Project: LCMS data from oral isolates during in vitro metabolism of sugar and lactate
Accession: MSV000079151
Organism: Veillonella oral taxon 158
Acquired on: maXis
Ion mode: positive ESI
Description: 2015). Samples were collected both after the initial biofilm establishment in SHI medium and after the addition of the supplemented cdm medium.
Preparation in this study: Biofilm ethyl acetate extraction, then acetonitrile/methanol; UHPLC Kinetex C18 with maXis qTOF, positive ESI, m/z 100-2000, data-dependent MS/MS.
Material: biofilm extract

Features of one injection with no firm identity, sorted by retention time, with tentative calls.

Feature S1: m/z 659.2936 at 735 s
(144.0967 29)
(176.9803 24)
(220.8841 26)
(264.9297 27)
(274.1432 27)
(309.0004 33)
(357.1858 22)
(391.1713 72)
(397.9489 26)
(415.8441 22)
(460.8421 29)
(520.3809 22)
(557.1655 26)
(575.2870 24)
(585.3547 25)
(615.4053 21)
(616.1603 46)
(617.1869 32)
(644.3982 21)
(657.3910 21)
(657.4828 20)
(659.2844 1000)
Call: Best ion formula, uncertain: C33H50NaO8P2+. Another ion of the same compound would help confirm this.

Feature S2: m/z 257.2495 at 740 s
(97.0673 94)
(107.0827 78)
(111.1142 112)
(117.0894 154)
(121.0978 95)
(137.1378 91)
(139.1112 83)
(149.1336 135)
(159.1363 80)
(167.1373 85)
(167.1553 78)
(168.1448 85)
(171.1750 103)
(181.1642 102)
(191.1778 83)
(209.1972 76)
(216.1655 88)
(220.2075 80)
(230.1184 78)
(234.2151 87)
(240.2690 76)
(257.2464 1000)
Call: Best ion formula, uncertain: C16H33O2+.

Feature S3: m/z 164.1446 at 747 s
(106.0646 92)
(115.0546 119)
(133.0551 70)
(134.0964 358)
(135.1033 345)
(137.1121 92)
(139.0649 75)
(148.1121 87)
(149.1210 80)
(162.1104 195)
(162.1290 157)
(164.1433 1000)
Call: Ion C11H18N+, likely [M+H]+ of C11H17N; structure open. (p = 0.89).
Fragment ions: 164.1433: C11H18N+ (precursor); 148.1121: C10H14N+ loss of CH4; 134.0964: C9H12N+ loss of C2H6; 106.0646: C7H8N+ loss of C4H10
Candidates for C11H17N [M+H]+, with the chance of each: 26% 2-butan-2-yl-4,5-dimethylpyridine, CCC(C)c1cc(C)c(C)cn1; 4% 2-tert-butyl-6-methylaniline, Cc1cccc(C(C)(C)C)c1N; 70% not listed

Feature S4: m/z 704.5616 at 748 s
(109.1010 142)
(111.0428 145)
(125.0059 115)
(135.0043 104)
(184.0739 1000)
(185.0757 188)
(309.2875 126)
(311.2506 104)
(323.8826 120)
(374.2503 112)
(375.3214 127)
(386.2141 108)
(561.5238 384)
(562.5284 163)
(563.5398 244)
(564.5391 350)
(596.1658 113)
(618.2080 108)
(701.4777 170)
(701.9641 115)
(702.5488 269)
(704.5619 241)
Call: Best ion formula, uncertain: C39H79NO7P+. (p = 0.58).
Fragment ions: 704.5619: C39H79NO7P+ (precursor); 563.5398: C37H71O3+ loss of C2H8NO4P; 561.5238: C37H69O3+ loss of C2H10NO4P; 375.3214: C25H43O2+; 111.0428: C6H7O2+; 109.1010: C8H13+

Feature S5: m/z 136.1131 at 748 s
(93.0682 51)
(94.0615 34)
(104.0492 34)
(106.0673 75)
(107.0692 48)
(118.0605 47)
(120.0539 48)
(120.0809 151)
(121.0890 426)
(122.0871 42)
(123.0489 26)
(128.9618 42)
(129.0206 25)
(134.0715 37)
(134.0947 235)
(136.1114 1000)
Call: Ion formula C9H14N+; adduct and structure open. This scan alone may not settle the call. (p = 0.90).
Fragment ions: 136.1114: C9H14N+ (precursor); 120.0809: C8H10N+ loss of CH4; 93.0682: C7H9+ loss of C2H5N

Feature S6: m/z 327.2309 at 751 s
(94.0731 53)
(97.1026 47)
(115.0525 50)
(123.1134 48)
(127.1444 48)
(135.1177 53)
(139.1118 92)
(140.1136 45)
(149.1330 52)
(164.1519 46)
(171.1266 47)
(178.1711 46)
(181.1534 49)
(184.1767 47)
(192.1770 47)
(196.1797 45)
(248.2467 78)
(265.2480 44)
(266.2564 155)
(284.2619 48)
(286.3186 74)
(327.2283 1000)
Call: By mass alone: 149.1330 C11H17+, 135.1177 C10H15+, 97.1026 C7H13+.

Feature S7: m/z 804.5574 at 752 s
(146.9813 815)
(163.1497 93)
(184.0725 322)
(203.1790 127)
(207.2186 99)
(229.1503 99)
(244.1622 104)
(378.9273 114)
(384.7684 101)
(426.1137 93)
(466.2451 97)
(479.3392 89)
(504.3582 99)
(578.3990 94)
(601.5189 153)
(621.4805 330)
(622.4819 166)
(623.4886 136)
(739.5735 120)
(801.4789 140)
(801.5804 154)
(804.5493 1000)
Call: Likely the lipid PC 36:4 (C44H80NO8P, [M+Na]+). Another ion of the same compound would help confirm this. (p = 0.71).
Fragment ions: 804.5493: C44H80NNaO8P+ (precursor); 203.1790: C15H23+; 163.1497: C12H19+; 146.9813: C2H5NaO4P+

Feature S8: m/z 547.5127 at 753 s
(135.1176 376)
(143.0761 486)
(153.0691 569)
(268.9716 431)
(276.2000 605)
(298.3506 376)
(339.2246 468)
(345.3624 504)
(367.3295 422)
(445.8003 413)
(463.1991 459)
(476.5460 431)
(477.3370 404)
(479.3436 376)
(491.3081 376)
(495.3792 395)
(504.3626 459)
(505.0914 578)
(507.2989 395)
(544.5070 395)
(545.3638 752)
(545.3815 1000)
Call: Best ion formula, uncertain: C36H67O3+. Another ion of the same compound would help confirm this. Some main peaks are unassigned, so the spectrum may be mixed.

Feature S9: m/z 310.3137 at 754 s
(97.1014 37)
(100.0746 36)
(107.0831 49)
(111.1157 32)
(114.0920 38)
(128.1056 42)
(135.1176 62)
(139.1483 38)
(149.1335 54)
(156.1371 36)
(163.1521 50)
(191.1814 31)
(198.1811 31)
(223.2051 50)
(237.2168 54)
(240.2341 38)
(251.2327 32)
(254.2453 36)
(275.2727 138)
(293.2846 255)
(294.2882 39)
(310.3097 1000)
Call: Likely the lipid FA 20:1 amide (C20H39NO, [M+H]+). (p = 0.73).
Fragment ions: 310.3097: C20H40NO+ (precursor); 293.2846: C20H37O+ loss of NH3; 275.2727: C20H35+ loss of H2O + NH3; 254.2453: C16H32NO+ loss of C4H8; 240.2341: C15H30NO+ loss of C5H10; 223.2051: C15H27O+ loss of C5H13N; 156.1371: C9H18NO+ loss of C11H22; 149.1335: C11H17+ loss of C9H23NO; 139.1483: C10H19+ loss of C10H21NO; 135.1176: C10H15+ loss of C10H25NO; 128.1056: C7H14NO+ loss of C13H26; 114.0920: C6H12NO+ loss of C14H28; 111.1157: C8H15+ loss of C12H25NO; 100.0746: C5H10NO+; 97.1014: C7H13+

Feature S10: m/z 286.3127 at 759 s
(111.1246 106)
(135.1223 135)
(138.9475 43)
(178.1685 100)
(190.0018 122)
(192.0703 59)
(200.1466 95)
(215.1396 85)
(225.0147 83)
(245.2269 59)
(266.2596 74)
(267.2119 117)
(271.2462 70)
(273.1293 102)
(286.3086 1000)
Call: Best ion formula, uncertain: C18H40NO+. This scan alone may not settle the call.

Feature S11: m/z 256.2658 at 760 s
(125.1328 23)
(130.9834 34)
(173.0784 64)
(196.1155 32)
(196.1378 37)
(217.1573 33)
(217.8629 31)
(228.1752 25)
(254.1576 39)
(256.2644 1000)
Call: Ion formula C16H34NO+; adduct and structure open. This scan alone may not settle the call.

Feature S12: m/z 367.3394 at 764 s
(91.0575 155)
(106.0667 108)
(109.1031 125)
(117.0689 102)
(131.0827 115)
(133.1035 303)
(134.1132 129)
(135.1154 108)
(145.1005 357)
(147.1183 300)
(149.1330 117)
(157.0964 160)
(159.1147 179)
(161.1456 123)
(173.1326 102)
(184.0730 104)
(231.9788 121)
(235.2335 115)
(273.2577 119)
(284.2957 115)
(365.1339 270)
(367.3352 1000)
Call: Best ion formula, uncertain: C27H43+. This scan alone may not settle the call.

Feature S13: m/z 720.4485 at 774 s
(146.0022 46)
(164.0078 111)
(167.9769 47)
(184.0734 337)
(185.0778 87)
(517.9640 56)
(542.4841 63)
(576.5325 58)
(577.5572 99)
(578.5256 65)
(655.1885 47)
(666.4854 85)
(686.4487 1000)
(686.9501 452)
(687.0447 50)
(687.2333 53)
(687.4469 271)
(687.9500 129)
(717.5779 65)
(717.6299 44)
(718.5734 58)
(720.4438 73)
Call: Best ion formula, uncertain: C36H67NO11P+.

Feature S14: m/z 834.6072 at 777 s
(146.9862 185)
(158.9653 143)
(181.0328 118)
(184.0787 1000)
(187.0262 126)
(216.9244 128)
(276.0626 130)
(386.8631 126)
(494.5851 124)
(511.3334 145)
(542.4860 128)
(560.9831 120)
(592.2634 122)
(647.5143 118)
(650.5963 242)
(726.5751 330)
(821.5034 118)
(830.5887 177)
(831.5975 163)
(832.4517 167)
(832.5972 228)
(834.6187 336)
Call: Best ion formula, uncertain: C48H85NO8P+.

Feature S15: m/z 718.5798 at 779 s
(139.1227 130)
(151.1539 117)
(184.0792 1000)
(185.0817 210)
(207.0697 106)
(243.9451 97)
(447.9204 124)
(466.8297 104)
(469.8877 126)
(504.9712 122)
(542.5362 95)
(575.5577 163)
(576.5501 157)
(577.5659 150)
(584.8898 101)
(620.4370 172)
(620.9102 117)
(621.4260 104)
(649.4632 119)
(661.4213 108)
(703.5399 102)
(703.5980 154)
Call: Best ion formula, uncertain: C40H81NO7P+. This scan alone may not settle the call. Some main peaks are unassigned, so the spectrum may be mixed.
